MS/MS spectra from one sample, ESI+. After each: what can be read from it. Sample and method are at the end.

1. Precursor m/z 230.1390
intense, over 30%: 230.1395 [C12H16N5+ (precursor)]. moderate, 10 to 30%: 124.0872 [C6H10N3+]	107.0615	148.0870 [C8H10N3+ (loss of C4H6N2)]. faint, up to 10%: 82.0646 [C5H8N+]	212.2366	172.0879	97.0772	162.1036	189.1100.
Which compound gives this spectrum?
Ion formula probably C12H16N5+. The call may need more than this one scan. Elutes at 145.2 min.

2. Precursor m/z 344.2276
intense, over 30%: 89.0597 [C4H9O2+]	45.0338 [C2H5O+]. moderate, 10 to 30%: 45.0451	133.0843	177.1120 [C8H17O4+]	106.0853	73.0639 [C4H9O+]	327.1991 [C14H31O8+ (loss of NH3)]. faint, up to 10%: 83.0845 [C6H11+]	115.0554.
Identity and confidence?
Ion formula probably C14H34NO8+. Another ion of the same compound would help confirm this. Elutes at 145.6 min.

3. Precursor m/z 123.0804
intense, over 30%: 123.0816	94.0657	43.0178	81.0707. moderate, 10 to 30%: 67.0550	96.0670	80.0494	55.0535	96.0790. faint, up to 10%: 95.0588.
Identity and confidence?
Ion formula probably C8H11O+. The call may need more than this one scan. Elutes at 145.7 min.

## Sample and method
Organism: Homo sapiens
MS platform: 6545 Q-TOF LC/MS
Data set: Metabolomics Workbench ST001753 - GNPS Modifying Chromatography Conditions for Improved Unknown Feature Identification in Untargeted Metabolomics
Tags: GNPS
Accession: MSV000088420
